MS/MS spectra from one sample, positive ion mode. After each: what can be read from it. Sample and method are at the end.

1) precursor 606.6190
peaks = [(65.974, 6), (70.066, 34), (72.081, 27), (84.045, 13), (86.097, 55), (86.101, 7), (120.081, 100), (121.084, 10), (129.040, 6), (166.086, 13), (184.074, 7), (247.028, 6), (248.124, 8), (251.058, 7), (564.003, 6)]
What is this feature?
Formula candidates: C40H80NO2+ 0.81. If C40H80NO2+: main product ions: 120.081 C8H10N+, 86.097 C5H12N+, 84.045 C4H6NO+, 72.081 C4H10N+, 70.066 C4H8N+. RT = 3.8 min

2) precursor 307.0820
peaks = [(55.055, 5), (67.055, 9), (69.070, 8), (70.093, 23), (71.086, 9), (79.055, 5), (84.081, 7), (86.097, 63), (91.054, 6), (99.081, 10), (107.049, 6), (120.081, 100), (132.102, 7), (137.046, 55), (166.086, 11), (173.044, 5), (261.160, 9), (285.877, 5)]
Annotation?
By mass alone: 120.081 C8H10N+, 86.097 C5H12N+, 84.081 C5H10N+, 71.086 C5H11+, 69.070 C5H9+, 67.055 C5H7+, 55.055 C4H7+. RT = 3.7 min

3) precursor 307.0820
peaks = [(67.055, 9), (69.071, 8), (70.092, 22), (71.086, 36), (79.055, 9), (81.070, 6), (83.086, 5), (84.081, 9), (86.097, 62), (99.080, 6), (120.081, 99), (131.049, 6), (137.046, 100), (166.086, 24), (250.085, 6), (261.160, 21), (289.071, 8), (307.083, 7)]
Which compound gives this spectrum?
By mass alone: 86.097 C5H12N+, 84.081 C5H10N+, 83.086 C6H11+, 81.070 C6H9+, 79.055 C6H7+, 71.086 C5H11+, 69.071 C5H9+, 67.055 C5H7+. RT = 3.8 min

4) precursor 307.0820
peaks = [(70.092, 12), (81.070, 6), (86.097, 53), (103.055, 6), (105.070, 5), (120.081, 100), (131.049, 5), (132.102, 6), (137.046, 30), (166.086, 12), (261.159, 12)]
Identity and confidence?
By mass alone: 105.070 C8H9+, 103.055 C8H7+, 86.097 C5H12N+, 81.070 C6H9+. Formula candidates: C12H17N2NaO4P+ 0.08. RT = 3.8 min

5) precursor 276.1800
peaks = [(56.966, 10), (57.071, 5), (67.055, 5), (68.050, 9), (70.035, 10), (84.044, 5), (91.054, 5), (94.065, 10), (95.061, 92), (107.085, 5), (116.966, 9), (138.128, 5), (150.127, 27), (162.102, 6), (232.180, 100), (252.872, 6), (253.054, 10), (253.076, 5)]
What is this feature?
By mass alone: 95.061 C5H7N2+, 94.065 C6H8N+, 91.054 C7H7+, 68.050 C4H6N+, 57.071 C4H9+. RT = 3.9 min

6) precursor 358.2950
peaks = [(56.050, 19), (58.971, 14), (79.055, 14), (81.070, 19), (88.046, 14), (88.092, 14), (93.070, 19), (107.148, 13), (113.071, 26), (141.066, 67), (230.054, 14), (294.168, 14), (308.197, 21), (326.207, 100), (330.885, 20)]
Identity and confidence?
Tentative composition C20H40NO4+. This scan alone may not settle the call. RT = 4.0 min

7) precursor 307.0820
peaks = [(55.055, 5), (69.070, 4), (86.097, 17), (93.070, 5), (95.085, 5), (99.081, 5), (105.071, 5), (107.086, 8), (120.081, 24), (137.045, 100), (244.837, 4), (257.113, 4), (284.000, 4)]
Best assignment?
By mass alone: 107.086 C8H11+, 93.070 C7H9+, 86.097 C5H12N+, 55.055 C4H7+. RT = 3.9 min

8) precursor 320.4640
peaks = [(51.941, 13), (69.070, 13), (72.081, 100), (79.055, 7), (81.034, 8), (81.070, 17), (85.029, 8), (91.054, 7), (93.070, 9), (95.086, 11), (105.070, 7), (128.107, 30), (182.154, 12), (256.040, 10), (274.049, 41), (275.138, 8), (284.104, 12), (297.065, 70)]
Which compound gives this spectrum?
By mass alone: 105.070 C8H9+, 95.086 C7H11+, 93.070 C7H9+, 85.029 C4H5O2+, 81.070 C6H9+, 79.055 C6H7+, 72.081 C4H10N+, 69.070 C5H9+. RT = 3.8 min

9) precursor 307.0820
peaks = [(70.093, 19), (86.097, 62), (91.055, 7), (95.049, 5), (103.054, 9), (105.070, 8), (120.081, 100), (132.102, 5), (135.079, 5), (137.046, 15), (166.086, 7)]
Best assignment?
By mass alone: 105.070 C8H9+, 91.055 C7H7+, 86.097 C5H12N+. RT = 3.9 min

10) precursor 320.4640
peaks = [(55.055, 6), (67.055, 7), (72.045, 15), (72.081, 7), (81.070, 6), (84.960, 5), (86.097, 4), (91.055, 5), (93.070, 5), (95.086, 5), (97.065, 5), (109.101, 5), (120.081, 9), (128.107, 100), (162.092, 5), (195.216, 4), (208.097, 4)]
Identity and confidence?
By mass alone: 120.081 C8H10N+, 95.086 C7H11+, 91.055 C7H7+, 81.070 C6H9+, 72.081 C4H10N+, 72.045 C3H6NO+, 67.055 C5H7+, 55.055 C4H7+. RT = 3.7 min

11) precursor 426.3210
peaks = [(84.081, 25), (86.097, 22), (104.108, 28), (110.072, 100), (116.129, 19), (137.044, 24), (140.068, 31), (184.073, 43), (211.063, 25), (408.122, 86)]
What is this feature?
By mass alone: 104.108 C5H14NO+, 86.097 C5H12N+, 84.081 C5H10N+. RT = 3.8 min

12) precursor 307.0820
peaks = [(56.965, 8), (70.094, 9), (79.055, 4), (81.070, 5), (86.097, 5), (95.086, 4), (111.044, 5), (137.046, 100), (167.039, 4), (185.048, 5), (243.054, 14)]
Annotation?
By mass alone: 86.097 C5H12N+, 81.070 C6H9+. RT = 3.9 min

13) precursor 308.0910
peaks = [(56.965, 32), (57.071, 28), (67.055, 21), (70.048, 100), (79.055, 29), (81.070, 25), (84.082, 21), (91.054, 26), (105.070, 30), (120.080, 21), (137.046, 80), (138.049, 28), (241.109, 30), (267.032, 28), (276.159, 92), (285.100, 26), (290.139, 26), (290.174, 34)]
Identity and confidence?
By mass alone: 105.070 C8H9+, 91.054 C7H7+, 84.082 C5H10N+, 81.070 C6H9+, 79.055 C6H7+, 67.055 C5H7+, 57.071 C4H9+. RT = 3.9 min

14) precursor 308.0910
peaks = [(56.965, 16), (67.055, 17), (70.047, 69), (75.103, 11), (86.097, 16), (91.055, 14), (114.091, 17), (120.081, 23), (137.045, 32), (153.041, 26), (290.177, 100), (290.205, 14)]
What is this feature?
By mass alone: 91.055 C7H7+, 86.097 C5H12N+, 67.055 C5H7+. RT = 3.8 min

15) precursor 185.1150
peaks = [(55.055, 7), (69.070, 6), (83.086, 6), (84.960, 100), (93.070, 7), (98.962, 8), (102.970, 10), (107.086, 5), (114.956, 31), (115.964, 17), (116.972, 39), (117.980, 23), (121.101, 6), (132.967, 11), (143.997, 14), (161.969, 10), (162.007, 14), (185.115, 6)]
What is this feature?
Likely inorganic or metal-containing ion. This scan alone may not settle the call. Confidence 0.78. RT = 3.7 min

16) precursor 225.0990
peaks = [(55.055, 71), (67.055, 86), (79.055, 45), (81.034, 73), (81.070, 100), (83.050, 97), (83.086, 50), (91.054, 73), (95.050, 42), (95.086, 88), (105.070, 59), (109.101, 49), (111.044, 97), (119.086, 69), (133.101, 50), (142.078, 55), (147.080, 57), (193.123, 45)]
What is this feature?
By mass alone: 119.086 C9H11+, 109.101 C8H13+, 105.070 C8H9+, 95.086 C7H11+, 91.054 C7H7+, 83.086 C6H11+, 81.070 C6H9+, 79.055 C6H7+, 67.055 C5H7+, 55.055 C4H7+. RT = 4.0 min

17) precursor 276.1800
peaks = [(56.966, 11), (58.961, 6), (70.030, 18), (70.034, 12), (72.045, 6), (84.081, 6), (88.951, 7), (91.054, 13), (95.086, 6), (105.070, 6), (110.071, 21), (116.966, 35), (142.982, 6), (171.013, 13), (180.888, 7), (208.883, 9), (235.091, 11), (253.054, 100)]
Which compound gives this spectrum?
By mass alone: 95.086 C7H11+, 84.081 C5H10N+, 72.045 C3H6NO+, 70.030 C3H4NO+. RT = 3.8 min

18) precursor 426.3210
peaks = [(67.016, 5), (67.055, 4, "C5H7+"), (69.034, 4, "C4H5O+"), (70.066, 7, "C4H8N+"), (86.097, 7, "C5H12N+"), (87.044, 6, "C4H7O2+"), (89.060, 100), (104.107, 9, "C5H14NO+"), (110.071, 5), (133.086, 35), (134.088, 5), (144.077, 8), (166.090, 4), (177.112, 18), (188.103, 7), (210.115, 4), (240.244, 4)]
Annotation?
Tentative composition C24H44NO5+. Confidence 0.53. RT = 3.9 min

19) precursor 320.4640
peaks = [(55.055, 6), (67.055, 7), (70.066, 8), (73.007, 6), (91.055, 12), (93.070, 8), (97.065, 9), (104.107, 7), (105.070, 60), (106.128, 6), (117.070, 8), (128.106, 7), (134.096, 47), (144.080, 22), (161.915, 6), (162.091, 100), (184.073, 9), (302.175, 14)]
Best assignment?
By mass alone: 104.107 C5H14NO+, 93.070 C7H9+, 91.055 C7H7+, 70.066 C4H8N+, 67.055 C5H7+, 55.055 C4H7+. RT = 4.0 min

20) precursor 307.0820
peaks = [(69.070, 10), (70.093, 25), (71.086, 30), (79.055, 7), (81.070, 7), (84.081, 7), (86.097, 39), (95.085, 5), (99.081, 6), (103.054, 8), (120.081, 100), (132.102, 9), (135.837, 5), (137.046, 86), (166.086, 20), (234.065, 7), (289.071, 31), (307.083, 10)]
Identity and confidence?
Precursor loses H2O to 289.071. By mass alone: 86.097 C5H12N+, 84.081 C5H10N+, 81.070 C6H9+, 79.055 C6H7+, 71.086 C5H11+, 69.070 C5H9+. RT = 3.8 min

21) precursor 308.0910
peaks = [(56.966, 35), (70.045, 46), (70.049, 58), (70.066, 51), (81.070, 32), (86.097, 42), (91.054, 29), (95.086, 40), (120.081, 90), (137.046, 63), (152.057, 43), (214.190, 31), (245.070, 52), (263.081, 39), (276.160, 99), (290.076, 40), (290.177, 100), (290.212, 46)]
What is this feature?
By mass alone: 95.086 C7H11+, 86.097 C5H12N+, 81.070 C6H9+, 70.066 C4H8N+. RT = 3.8 min

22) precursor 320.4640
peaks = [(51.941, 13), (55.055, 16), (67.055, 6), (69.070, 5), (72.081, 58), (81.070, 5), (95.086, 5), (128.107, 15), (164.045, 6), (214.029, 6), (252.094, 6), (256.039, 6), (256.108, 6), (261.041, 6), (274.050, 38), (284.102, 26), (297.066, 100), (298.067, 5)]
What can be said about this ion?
By mass alone: 95.086 C7H11+, 81.070 C6H9+, 72.081 C4H10N+, 69.070 C5H9+, 67.055 C5H7+, 55.055 C4H7+. RT = 3.8 min

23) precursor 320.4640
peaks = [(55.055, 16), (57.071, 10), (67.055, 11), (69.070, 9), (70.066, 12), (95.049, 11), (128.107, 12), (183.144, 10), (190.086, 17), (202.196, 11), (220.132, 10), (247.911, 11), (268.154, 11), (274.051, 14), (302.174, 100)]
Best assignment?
By mass alone: 70.066 C4H8N+, 69.070 C5H9+, 67.055 C5H7+, 57.071 C4H9+, 55.055 C4H7+. RT = 3.9 min

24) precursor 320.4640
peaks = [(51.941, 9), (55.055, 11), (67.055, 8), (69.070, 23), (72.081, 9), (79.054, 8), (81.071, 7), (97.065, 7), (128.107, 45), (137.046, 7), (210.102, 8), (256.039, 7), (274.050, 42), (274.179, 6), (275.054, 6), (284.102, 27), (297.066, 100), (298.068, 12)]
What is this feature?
By mass alone: 81.071 C6H9+, 79.054 C6H7+, 72.081 C4H10N+, 69.070 C5H9+, 67.055 C5H7+, 55.055 C4H7+. RT = 3.8 min

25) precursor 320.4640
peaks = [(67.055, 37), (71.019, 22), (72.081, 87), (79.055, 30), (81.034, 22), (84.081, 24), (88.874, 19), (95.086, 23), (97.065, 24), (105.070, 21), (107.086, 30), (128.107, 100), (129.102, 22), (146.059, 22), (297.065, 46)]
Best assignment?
By mass alone: 107.086 C8H11+, 95.086 C7H11+, 84.081 C5H10N+, 79.055 C6H7+, 72.081 C4H10N+, 67.055 C5H7+. RT = 3.9 min

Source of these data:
Sample origin: Papio
Mass spectrometer: Q Exactive
Preparation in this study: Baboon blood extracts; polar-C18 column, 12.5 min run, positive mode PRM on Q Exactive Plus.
Sample: material: blood; method: polar-C18, positive PRM, Q Exactive Plus
Study: Massive UTEP BB Pos PRM 04192019
